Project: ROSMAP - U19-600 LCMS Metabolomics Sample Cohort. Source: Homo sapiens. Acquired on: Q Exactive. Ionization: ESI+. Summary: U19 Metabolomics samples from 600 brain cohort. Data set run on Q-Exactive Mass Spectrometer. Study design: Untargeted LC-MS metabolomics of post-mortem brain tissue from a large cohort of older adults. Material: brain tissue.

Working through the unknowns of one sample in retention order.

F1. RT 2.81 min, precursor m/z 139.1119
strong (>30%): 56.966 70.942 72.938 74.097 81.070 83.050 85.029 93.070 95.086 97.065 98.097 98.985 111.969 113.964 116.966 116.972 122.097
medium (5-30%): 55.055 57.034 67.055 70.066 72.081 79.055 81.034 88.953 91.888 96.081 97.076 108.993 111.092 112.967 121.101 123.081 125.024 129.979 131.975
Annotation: Precursor loses H2O to 121.101, C3H6 to 97.065, C2H6O to 93.070, C4H8 to 83.050. Fragments with one fitting formula: 111.092 C6H11N2+, 98.097 C6H12N+, 97.065 C6H9O+, 96.081 C6H10N+, 95.086 C7H11+, 93.070 C7H9+, 83.050 C5H7O+, 81.070 C6H9+. No confident formula. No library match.

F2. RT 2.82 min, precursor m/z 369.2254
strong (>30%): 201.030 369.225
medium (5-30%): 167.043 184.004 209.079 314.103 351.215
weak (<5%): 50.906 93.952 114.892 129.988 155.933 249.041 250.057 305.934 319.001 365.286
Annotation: Precursor loses H2O to 351.215. Tentative composition C18H34NaO6+. This scan alone may not settle the call.

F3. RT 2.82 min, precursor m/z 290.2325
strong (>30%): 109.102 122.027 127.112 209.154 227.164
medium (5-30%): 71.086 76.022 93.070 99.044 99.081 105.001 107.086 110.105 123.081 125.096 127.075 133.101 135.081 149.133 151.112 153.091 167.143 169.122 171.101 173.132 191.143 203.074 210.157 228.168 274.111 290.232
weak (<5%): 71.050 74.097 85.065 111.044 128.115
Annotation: Assigned ions: 227.164 C13H23O3+, 209.154 C13H21O2+, 127.112 C8H15O+, 109.102 C8H13+. C15H32NO4+; most likely C15H28O4 as [M+NH4]+. No structure assigned. Confidence 0.82.

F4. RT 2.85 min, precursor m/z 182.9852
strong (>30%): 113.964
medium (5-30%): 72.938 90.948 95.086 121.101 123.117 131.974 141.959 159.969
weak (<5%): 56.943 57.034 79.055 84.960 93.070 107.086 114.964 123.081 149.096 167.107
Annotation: Reads as inorganic or metal-containing ion. Confidence 0.80.

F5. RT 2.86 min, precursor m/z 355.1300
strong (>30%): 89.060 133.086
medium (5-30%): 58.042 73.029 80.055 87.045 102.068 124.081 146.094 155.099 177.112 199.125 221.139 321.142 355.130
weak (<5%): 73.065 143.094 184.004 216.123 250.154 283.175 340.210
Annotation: C14H24N2NaO5S+; most likely C14H24N2O5S as [M+Na]+. No structure assigned. Class: Carboxylic acids and derivatives. This ion alone may not settle the call. Confidence 0.84.

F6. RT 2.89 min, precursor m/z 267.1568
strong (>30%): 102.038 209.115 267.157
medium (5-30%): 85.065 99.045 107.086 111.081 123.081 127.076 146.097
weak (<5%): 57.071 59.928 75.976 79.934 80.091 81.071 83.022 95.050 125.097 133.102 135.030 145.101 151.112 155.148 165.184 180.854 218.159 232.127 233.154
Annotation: Fragments with one fitting formula: 146.097 C10H12N+, 127.076 C7H11O2+, 125.097 C8H13O+, 111.081 C7H11O+, 99.045 C5H7O2+, 85.065 C5H9O+. No confident formula. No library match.

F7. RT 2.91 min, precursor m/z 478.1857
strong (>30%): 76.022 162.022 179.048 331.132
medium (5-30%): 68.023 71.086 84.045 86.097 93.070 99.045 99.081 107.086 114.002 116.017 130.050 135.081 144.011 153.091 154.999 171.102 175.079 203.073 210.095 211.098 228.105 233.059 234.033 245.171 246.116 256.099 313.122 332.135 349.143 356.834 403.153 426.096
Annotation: Main product ions: 179.048 C5H11N2O3S+, 162.022 C5H8NO3S+, 76.022 C2H6NS+. C19H32N3O9S+; most likely C19H31N3O9S as [M+H]+. No structure assigned. Class: Carboxylic acids and derivatives. Confidence 0.97.
Possible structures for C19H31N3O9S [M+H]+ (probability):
  CCCCCC(=O)C(CC(=O)O)SCC(NC(=O)CCC(N)C(=O)O)C(=O)NCC(=O)O (in silico) 5%
  NC(CCC(=O)NC(CSC1CC(=O)OC1CCCCCO)C(=O)NCC(=O)O)C(=O)O (in silico) 4%
  CCCCCC(=O)CC(SCC(NC(=O)CCC(N)C(=O)O)C(=O)NCC(=O)O)C(=O)O (in silico) 3%
  none of these 88%

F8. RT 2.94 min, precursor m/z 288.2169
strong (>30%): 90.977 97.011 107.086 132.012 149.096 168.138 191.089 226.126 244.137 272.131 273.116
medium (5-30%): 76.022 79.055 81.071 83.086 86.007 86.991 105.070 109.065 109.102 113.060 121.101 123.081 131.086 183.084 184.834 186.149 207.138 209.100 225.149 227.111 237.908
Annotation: Tentative composition C15H30NO4+. This scan alone may not settle the call. Much of the strong signal is not assigned to this ion.

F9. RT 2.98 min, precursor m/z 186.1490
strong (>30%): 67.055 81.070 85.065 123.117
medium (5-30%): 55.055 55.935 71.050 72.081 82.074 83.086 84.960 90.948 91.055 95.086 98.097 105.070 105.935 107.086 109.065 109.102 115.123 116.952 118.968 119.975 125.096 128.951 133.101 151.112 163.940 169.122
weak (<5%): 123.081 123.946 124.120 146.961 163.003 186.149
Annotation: Precursor loses NH3 to 169.122, H2O + NH3 to 151.112. Fragment formulas: 81.070 C6H9+, 67.055 C5H7+. C10H20NO2+; most likely C10H16O2 as [M+NH4]+. No structure assigned. Confidence 0.80.

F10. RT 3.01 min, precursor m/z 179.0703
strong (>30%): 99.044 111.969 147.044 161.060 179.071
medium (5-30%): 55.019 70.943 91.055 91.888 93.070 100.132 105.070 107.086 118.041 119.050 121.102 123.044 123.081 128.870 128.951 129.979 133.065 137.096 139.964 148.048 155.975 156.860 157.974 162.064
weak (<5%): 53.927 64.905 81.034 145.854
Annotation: Precursor loses H2O to 161.060, CH4O to 147.044, C2H4O2 to 119.050. Main product ions: 147.044 C9H7O2+, 99.044 C5H7O2+. C10H11O3+; most likely C10H10O3 as [M+H]+. No structure assigned. Confidence 0.72.
Possible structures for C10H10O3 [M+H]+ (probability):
  Coniferyl aldehyde, COc1cc(C=CC=O)ccc1O 12%
  Methyl 4-hydroxycinnamate, COC(=O)C=Cc1ccc(O)cc1 8%
  3-(3-hydroxy-4-methoxyphenyl)prop-2-enal, COc1ccc(C=CC=O)cc1O 4%
  none of these 76%

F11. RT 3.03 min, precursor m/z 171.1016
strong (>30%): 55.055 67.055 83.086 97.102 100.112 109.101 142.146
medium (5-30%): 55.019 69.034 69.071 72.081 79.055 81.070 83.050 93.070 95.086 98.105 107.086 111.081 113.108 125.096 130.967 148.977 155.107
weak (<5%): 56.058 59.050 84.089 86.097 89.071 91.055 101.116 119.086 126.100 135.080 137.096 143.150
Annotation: Precursor loses CH2O2 to 125.096, CH2O2 + H2O to 107.086, C2H2O3 to 97.102. Fragments: 97.102 C7H13+, 55.055 C4H7+. C9H15O3+; most likely C9H14O3 as [M+H]+. No structure assigned. Confidence 0.76.

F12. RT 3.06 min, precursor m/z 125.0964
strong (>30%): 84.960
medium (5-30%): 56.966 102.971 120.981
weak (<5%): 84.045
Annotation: Tentative composition C8H13O+. This scan alone may not settle the call. Much of the strong signal is not assigned to this ion.

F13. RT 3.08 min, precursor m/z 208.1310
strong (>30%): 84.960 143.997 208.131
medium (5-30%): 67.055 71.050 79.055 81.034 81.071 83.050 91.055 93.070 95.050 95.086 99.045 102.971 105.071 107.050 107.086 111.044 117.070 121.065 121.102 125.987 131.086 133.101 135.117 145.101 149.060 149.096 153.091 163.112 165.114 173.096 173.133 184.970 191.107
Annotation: Fragments with one fitting formula: 165.114 C8H13N4+, 99.045 C5H7O2+, 95.086 C7H11+, 83.050 C5H7O+, 81.071 C6H9+, 71.050 C4H7O+. No confident formula. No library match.

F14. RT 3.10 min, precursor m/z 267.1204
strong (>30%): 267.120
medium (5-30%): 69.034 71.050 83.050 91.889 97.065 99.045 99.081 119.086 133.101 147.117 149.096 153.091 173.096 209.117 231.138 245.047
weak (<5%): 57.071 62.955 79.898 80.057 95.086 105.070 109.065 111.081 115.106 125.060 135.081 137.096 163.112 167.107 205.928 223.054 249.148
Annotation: C12H20NaO5+; most likely C12H20O5 as [M+Na]+. No structure assigned. This scan alone may not settle the call. Confidence 0.77.

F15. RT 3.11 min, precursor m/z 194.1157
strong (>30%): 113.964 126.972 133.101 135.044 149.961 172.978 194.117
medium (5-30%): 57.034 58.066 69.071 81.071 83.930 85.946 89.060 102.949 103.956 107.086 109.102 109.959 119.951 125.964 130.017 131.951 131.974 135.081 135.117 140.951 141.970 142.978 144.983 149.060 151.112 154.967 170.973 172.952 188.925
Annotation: Reads as inorganic or metal-containing ion. Confidence 0.80.

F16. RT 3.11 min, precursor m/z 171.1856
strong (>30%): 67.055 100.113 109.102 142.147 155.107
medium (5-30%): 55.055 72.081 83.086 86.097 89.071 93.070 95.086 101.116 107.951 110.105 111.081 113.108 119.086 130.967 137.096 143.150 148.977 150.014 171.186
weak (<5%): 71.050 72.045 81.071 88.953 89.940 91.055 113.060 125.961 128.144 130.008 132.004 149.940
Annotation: C10H23N2+; most likely C10H22N2 as [M+H]+. No structure assigned. Confidence 0.84.
